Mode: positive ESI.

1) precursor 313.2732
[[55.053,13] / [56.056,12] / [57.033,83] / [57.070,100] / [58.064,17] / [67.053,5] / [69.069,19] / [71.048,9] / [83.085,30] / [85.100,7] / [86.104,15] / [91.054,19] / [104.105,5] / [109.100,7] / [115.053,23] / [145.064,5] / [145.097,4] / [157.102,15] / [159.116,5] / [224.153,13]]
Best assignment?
Ion formula C19H37O3+; adduct and structure open. RT = 6.2 min.
Peak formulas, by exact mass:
  m/z 57.033 C3H5O+
  m/z 57.070 C4H9+
  m/z 69.069 C5H9+
  m/z 71.048 C4H7O+
  m/z 83.085 C6H11+
  m/z 85.100 C6H13+
  m/z 91.054 C7H7+
  m/z 159.116 C12H15+ (loss of C7H22O3)

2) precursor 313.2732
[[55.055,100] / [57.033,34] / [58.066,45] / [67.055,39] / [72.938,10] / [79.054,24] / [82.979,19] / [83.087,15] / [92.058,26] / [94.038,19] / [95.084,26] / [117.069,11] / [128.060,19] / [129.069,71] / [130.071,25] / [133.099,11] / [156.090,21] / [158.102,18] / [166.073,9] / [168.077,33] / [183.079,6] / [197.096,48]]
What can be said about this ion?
C19H37O3+; most likely C19H36O3 as [M+H]+. No structure assigned. RT = 6.2 min

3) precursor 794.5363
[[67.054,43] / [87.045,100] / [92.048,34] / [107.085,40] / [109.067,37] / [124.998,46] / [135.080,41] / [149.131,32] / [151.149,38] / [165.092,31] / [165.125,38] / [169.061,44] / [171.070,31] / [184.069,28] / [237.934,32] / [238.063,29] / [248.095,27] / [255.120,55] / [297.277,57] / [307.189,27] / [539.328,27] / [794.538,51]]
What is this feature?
Small ions: 107.085 C8H11+, 87.045 C4H7O2+, 67.054 C5H7+. No formula scored well. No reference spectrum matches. RT = 6.2 min

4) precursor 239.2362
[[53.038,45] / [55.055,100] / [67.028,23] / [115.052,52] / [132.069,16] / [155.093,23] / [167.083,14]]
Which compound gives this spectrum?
Best ion formula, uncertain: C16H31O+. This scan alone may not settle the call. RT = 6.2 min.
Peak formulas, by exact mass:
  m/z 53.038 C4H5+ (loss of C12H26O)
  m/z 55.055 C4H7+ (loss of C12H24O)

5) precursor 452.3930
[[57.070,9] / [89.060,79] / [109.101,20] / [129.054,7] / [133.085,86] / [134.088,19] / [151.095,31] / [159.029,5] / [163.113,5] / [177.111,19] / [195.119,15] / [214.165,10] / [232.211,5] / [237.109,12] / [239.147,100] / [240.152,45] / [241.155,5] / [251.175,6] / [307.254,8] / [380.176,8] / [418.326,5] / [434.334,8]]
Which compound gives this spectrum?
Best ion formula, uncertain: C24H54NO6+. This scan alone may not settle the call. RT = 6.3 min

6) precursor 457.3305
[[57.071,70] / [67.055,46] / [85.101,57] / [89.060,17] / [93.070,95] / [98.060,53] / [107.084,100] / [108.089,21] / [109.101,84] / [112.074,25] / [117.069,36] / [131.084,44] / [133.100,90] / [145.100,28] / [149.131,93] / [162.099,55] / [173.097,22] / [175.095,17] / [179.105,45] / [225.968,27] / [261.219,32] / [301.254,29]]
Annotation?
Best ion formula, uncertain: C29H45O4+. RT = 6.3 min

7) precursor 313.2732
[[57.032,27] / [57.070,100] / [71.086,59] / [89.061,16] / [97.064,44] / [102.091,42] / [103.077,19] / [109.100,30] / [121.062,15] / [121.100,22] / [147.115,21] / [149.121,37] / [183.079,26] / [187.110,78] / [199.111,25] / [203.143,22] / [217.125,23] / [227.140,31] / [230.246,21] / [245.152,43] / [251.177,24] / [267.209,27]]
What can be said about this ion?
Small ions: 102.091 C5H12NO+, 71.086 C5H11+, 57.070 C4H9+. No formula scored well. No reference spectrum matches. RT = 6.3 min

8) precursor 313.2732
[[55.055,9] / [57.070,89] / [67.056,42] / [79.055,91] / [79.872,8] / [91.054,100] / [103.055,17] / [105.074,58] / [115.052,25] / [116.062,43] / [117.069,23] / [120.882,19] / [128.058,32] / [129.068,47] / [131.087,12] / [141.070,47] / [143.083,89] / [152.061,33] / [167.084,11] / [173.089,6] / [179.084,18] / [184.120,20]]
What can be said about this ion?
Best ion formula, uncertain: C19H37O3+. RT = 6.3 min

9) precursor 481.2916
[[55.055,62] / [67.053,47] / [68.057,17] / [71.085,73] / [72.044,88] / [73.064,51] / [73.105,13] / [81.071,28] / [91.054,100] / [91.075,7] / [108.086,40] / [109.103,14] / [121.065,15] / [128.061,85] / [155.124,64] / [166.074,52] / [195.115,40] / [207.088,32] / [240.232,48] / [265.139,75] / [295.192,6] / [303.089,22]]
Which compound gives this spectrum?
Best ion formula, uncertain: C28H42NaO5+. This scan alone may not settle the call. RT = 6.3 min

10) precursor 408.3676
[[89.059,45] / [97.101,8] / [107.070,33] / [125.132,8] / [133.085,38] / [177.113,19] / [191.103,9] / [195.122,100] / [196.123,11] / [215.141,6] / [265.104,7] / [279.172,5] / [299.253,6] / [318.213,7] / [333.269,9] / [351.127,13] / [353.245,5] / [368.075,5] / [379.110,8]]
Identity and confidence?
Tentatively 2-[2-[2-(2-tetradecoxyethoxy)ethoxy]ethoxy]ethanol, CCCCCCCCCCCCCCOCCOCCOCCOCCO or a related isomer (C22H46O5, [M+NH4]+). Class: Organooxygen compounds. This scan alone may not settle the call. RT = 6.3 min.
Chance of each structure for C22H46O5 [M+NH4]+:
  59% 2-[2-[2-(2-tetradecoxyethoxy)ethoxy]ethoxy]ethanol, CCCCCCCCCCCCCCOCCOCCOCCOCCO
  41% something else
Peak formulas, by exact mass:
  m/z 97.101 C7H13+
  m/z 107.070 C4H11O3+
  m/z 125.132 C9H17+
  m/z 195.122 C8H19O5+

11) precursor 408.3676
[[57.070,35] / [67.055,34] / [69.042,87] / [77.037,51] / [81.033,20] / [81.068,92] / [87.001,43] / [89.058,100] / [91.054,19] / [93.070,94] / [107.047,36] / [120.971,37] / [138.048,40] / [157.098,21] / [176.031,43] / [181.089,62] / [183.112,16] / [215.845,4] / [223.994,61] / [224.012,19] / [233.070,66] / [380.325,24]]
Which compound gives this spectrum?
Ion formula C22H50NO5+; adduct and structure open. This scan alone may not settle the call. Some main peaks are unassigned, so the spectrum may be mixed. RT = 6.3 min

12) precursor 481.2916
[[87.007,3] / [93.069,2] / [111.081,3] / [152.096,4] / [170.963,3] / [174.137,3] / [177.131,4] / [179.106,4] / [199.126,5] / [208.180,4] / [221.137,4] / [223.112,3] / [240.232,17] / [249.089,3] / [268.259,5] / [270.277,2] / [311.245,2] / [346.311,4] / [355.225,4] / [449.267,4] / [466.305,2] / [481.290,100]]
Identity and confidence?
Best ion formula, uncertain: C28H42NaO5+. This scan alone may not settle the call. RT = 6.3 min

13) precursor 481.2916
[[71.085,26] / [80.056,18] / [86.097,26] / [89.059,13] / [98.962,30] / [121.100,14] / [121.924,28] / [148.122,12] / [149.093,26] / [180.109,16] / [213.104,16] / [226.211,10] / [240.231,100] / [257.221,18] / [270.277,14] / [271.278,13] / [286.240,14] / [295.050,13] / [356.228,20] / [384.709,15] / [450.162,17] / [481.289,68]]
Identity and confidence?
Small ions: 121.100 C9H13+, 89.059 C4H9O2+, 71.085 C5H11+. No formula scored well. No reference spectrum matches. RT = 6.3 min

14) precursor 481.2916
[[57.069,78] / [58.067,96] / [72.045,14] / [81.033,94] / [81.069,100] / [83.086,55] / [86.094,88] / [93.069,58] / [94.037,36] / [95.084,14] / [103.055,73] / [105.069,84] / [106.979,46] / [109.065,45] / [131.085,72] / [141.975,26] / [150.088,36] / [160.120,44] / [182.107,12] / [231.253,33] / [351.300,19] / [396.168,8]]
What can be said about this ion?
C28H42NaO5+; most likely C28H42O5 as [M+Na]+. No structure assigned. Class: Prenol lipids. This scan alone may not settle the call. RT = 6.3 min.
Chance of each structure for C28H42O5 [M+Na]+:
  29% Chaxine B, CC(C)C(C)C=CC(C)C1CCC2C(=CC(=O)OC3(C)CCC(O)CC3=O)C(=O)CCC21C
  4% CC(C)C(C)C=CC(C)C1CCC2C(=CC(=O)OC3CCC(C)(O)C(=O)C3)C(=O)CCC21C
  67% something else
Peak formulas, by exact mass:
  m/z 57.069 C4H9+
  m/z 81.033 C5H5O+
  m/z 81.069 C6H9+
  m/z 83.086 C6H11+
  m/z 103.055 C8H7+
  m/z 105.069 C8H9+
  m/z 109.065 C7H9O+
  m/z 131.085 C10H11+

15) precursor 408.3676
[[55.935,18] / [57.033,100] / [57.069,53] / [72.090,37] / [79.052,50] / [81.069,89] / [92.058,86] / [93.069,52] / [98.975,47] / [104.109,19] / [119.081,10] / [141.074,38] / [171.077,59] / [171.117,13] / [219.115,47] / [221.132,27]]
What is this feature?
Best ion formula, uncertain: C22H50NO5+. This scan alone may not settle the call. Some main peaks are unassigned, so the spectrum may be mixed. RT = 6.3 min

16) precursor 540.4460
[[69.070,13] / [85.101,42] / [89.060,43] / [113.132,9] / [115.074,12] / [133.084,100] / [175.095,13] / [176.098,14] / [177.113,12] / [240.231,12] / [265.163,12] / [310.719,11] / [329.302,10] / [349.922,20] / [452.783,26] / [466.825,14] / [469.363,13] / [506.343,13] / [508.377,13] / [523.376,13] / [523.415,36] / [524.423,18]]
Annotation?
C28H62NO8+; most likely C28H58O8 as [M+NH4]+. No structure assigned. RT = 6.3 min

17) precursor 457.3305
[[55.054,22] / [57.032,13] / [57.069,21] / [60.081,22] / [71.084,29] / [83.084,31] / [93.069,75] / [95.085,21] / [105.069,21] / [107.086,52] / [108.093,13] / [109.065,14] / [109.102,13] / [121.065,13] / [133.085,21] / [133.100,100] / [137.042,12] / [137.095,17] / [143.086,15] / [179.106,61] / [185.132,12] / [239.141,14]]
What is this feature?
Best ion formula, uncertain: C29H45O4+. RT = 6.4 min.
Peak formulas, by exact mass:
  m/z 55.054 C4H7+
  m/z 57.069 C4H9+
  m/z 93.069 C7H9+
  m/z 95.085 C7H11+
  m/z 105.069 C8H9+
  m/z 107.086 C8H11+
  m/z 109.065 C7H9O+
  m/z 109.102 C8H13+
  m/z 121.065 C8H9O+
  m/z 133.100 C10H13+
  m/z 179.106 C11H15O2+
  m/z 185.132 C14H17+

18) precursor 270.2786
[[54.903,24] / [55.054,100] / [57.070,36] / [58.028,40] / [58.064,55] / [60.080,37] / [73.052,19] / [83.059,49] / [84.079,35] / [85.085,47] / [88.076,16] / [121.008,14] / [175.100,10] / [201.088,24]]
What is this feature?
C17H36NO+; most likely C17H35NO as [M+H]+. No structure assigned. RT = 6.4 min.
Peak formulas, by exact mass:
  m/z 55.054 C4H7+
  m/z 57.070 C4H9+
  m/z 58.028 C2H4NO+
  m/z 58.064 C3H8N+
  m/z 60.080 C3H10N+
  m/z 88.076 C4H10NO+ (loss of C13H26)

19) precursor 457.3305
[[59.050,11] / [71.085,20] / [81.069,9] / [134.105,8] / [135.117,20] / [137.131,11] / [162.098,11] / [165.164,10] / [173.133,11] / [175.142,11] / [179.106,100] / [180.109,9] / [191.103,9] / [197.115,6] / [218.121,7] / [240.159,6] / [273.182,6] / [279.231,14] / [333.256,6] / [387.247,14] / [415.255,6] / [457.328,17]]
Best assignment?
Best ion formula, uncertain: C29H45O4+. RT = 6.4 min.
Peak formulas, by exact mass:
  m/z 59.050 C3H7O+
  m/z 71.085 C5H11+
  m/z 81.069 C6H9+
  m/z 135.117 C10H15+
  m/z 165.164 C12H21+
  m/z 173.133 C13H17+
  m/z 179.106 C11H15O2+
  m/z 279.231 C18H31O2+ (loss of C11H14O2)
  m/z 457.328 precursor

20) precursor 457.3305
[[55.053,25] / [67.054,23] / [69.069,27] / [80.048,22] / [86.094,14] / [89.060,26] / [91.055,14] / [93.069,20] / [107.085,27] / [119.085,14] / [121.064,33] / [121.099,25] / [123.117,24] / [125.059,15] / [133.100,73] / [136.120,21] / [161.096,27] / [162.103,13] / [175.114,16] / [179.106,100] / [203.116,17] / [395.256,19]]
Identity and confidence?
Best ion formula, uncertain: C29H45O4+. RT = 6.4 min.
Chance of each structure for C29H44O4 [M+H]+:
  38% CC(C)=CCCC1=C2C(CC3(C)C2CC(O)C2C4(C)CCC(O)C(C)C4CCC23C)OC1=O
  5% CC(=O)OC1CC2C3CCC4=CC(=O)C=CC4(C)C3CCC2(C)C1C(C)(O)CCCC(C)C
  57% something else
Peak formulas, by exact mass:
  m/z 67.054 C5H7+
  m/z 91.055 C7H7+
  m/z 93.069 C7H9+
  m/z 107.085 C8H11+
  m/z 119.085 C9H11+
  m/z 121.064 C8H9O+
  m/z 123.117 C9H15+
  m/z 125.059 C7H9O2+
  m/z 133.100 C10H13+
  m/z 161.096 C11H13O+
  m/z 162.103 C11H14O+•
  m/z 179.106 C11H15O2+
  m/z 395.256 C26H35O3+ (loss of C3H10O)

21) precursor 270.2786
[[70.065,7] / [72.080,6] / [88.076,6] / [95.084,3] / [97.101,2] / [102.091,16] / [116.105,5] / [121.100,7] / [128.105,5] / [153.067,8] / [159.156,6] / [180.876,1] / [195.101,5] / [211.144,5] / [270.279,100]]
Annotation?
C17H36NO+; most likely C17H35NO as [M+H]+. No structure assigned. RT = 6.4 min

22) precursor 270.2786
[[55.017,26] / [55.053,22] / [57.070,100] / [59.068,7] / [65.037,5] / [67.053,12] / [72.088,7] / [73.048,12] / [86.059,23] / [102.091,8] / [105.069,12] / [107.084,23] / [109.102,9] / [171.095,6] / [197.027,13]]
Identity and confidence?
Best ion formula, uncertain: C17H36NO+. RT = 6.4 min

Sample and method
Organism or sample type: Tunicata
Acquired on: 6545 Q-TOF LC/MS
Preparation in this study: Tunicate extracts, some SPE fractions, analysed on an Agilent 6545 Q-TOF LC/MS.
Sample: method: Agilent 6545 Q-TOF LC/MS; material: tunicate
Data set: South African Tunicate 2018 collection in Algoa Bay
